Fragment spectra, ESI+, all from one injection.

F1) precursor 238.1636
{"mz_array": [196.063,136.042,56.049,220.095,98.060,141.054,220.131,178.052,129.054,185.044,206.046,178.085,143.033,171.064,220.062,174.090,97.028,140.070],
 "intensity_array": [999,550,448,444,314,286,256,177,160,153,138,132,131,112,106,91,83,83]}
Ion formula probably C10H24NO5+. Another ion of the same compound would help confirm this. It comes off at 1.5 min.

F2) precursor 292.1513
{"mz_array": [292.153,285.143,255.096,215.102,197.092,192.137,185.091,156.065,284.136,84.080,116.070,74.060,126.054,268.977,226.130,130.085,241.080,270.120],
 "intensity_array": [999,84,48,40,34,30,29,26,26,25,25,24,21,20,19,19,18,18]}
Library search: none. No formula scored well. By mass alone: 156.065 C7H10NO3+, 130.085 C6H12NO2+, 126.054 C6H8NO2+, 116.070 C5H10NO2+, 84.080 C5H10N+, 74.060 C3H8NO+. It comes off at 1.4 min.

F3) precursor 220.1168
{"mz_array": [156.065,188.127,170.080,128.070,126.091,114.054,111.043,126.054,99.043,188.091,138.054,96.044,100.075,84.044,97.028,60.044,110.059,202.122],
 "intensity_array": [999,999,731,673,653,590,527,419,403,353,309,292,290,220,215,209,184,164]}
Likely formula C9H17NO5 ([M+H]+, ion C9H18NO5+). Likely class: Organooxygen compounds. (p = 0.94). It comes off at 1.5 min.
Assigned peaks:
  m/z 60.044 C2H6NO+
  m/z 84.044 C4H6NO+
  m/z 96.044 C5H6NO+
  m/z 97.028 C5H5O2+
  m/z 99.043 C5H7O2+
  m/z 100.075 C5H10NO+
  m/z 110.059 C6H8NO+
  m/z 111.043 C6H7O2+
  m/z 114.054 C5H8NO2+
  m/z 126.054 C6H8NO2+
  m/z 126.091 C7H12NO+
  m/z 128.070 C6H10NO2+
  m/z 138.054 C7H8NO2+
  m/z 156.065 C7H10NO3+
  m/z 170.080 C8H12NO3+
  m/z 188.091 C8H14NO4+

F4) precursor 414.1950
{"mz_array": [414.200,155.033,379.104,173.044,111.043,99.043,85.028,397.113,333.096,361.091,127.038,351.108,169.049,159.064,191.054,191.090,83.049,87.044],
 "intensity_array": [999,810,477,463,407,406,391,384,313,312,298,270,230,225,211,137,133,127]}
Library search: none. No formula scored well. By mass alone: 173.044 C7H9O5+, 169.049 C8H9O4+, 159.064 C7H11O4+, 155.033 C7H7O4+, 127.038 C6H7O3+, 111.043 C6H7O2+, 99.043 C5H7O2+, 87.044 C4H7O2+, 85.028 C4H5O2+, 83.049 C5H7O+. It comes off at 1.5 min.

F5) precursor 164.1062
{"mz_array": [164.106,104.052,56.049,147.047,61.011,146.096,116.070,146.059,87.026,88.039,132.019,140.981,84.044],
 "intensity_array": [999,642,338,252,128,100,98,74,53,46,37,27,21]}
Likely formula C10H13NO ([M+H]+, ion C10H14NO+). It comes off at 1.6 min.

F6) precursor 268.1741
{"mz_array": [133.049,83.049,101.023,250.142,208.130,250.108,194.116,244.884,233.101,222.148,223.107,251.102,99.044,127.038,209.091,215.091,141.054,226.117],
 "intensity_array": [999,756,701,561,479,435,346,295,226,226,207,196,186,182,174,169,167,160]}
Ion formula probably C11H26NO6+. This spectrum alone may not be enough to confirm it. It comes off at 1.6 min.

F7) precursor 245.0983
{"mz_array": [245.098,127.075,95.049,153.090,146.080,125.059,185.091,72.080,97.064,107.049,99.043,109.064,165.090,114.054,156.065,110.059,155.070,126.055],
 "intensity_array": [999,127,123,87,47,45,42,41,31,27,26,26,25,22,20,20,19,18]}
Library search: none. No formula scored well. By mass alone: 109.064 C7H9O+, 107.049 C7H7O+, 95.049 C6H7O+. It comes off at 1.4 min.

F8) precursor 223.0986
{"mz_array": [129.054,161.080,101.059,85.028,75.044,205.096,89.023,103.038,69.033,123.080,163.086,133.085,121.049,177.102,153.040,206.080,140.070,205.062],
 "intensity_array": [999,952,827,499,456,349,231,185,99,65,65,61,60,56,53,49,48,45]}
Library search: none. Formula candidates: C9H19O4S+, score 0.74. The first would be C9H18O4S as [M+H]+. If C9H19O4S+: fragments: 161.080 C7H13O4+, 133.085 C6H13O3+, 129.054 C6H9O3+, 123.080 C8H11O+, 121.049 C4H9O4+, 103.038 C4H7O3+, 101.059 C5H9O2+, 89.023 C3H5O3+, 85.028 C4H5O2+, 75.044 C3H7O2+, 69.033 C4H5O+. It comes off at 1.4 min.

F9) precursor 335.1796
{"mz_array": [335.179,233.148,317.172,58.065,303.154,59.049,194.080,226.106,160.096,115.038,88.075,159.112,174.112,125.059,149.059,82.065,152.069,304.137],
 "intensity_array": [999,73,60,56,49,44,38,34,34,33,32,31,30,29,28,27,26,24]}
Ion formula probably C14H27N2O7+. Another ion of the same compound would help confirm this. (p = 0.75). It comes off at 1.4 min.
Assigned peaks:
  m/z 58.065 C3H8N+
  m/z 59.049 C3H7O+
  m/z 82.065 C5H8N+
  m/z 88.075 C4H10NO+
  m/z 115.038 C5H7O3+
  m/z 125.059 C7H9O2+
  m/z 149.059 C9H9O2+
  m/z 152.069 C8H10NO2+
  m/z 159.112 C7H15N2O2+
  m/z 160.096 C7H14NO3+
  m/z 174.112 C8H16NO3+
  m/z 226.106 C11H16NO4+
  m/z 233.148 C10H21N2O4+
  m/z 303.154 C13H23N2O6+
  m/z 304.137 C13H22NO7+
  m/z 335.179 C14H27N2O7+ precursor

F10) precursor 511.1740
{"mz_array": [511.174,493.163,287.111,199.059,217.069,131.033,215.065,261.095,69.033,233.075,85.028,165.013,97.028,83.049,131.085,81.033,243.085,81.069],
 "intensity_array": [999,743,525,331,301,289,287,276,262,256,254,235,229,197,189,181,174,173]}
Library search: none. Formula candidates: C19H31N2O14+, score 0.87. If C19H31N2O14+: fragments: 493.163 C19H29N2O13+, 287.111 C13H19O7+, 261.095 C11H17O7+, 243.085 C11H15O6+, 233.075 C8H13N2O6+, 217.069 C9H13O6+, 215.065 C8H11N2O5+, 199.059 C9H11O5+, 165.013 C3H5N2O6+, 131.085 C10H11+, 131.033 C5H7O4+, 97.028 C5H5O2+, 85.028 C4H5O2+, 83.049 C5H7O+, 81.069 C6H9+, 81.033 C5H5O+, 69.033 C4H5O+. Neutral losses: H2O to 493.163. It comes off at 1.5 min.

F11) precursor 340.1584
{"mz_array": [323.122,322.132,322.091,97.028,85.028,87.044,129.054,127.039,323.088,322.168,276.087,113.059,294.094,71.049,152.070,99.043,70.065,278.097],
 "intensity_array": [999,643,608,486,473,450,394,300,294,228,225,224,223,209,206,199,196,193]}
Ion formula probably C13H26NO9+. Another ion of the same compound would help confirm this. (p = 0.72). It comes off at 1.5 min.
Assigned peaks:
  m/z 70.065 C4H8N+
  m/z 71.049 C4H7O+
  m/z 85.028 C4H5O2+
  m/z 87.044 C4H7O2+
  m/z 97.028 C5H5O2+
  m/z 99.043 C5H7O2+
  m/z 113.059 C6H9O2+
  m/z 127.039 C6H7O3+
  m/z 129.054 C6H9O3+
  m/z 152.070 C8H10NO2+

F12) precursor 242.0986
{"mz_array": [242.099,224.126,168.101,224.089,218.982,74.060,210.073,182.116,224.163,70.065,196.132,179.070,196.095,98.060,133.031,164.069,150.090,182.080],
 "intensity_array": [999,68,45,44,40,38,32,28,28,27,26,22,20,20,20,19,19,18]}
Ion formula probably C9H17NNaO5+. This scan alone may not settle the call. It comes off at 1.5 min.

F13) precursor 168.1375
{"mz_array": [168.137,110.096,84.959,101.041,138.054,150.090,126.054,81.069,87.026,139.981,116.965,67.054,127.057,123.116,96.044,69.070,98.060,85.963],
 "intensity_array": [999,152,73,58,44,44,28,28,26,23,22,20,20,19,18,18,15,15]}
Likely formula C10H17NO ([M+H]+, ion C10H18NO+). It comes off at 1.5 min.

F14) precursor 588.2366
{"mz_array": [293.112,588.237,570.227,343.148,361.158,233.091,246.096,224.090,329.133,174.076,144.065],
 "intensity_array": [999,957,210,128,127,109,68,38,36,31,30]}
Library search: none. Formula candidates: C25H38N3O13+, score 0.44. Neutral losses: H2O to 570.227. It comes off at 1.6 min.

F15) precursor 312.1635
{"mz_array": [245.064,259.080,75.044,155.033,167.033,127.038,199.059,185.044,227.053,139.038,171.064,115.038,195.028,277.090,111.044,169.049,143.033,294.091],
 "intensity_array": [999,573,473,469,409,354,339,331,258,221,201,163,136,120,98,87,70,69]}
Ion formula probably C12H26NO8+. Another ion of the same compound would help confirm this. (p = 0.87). It comes off at 1.5 min.
Assigned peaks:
  m/z 75.044 C3H7O2+
  m/z 111.044 C6H7O2+
  m/z 115.038 C5H7O3+
  m/z 127.038 C6H7O3+
  m/z 139.038 C7H7O3+
  m/z 143.033 C6H7O4+
  m/z 155.033 C7H7O4+
  m/z 167.033 C8H7O4+
  m/z 169.049 C8H9O4+
  m/z 171.064 C8H11O4+
  m/z 199.059 C9H11O5+

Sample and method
Source given for the study: environmental samples
Preparation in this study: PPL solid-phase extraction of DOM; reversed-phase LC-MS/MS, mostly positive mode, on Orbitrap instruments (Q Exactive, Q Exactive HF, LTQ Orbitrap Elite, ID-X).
Extract: PPL solid-phase extraction
Method: laboratory 30
Material: algae extract 15% in marine DOM
Dataset: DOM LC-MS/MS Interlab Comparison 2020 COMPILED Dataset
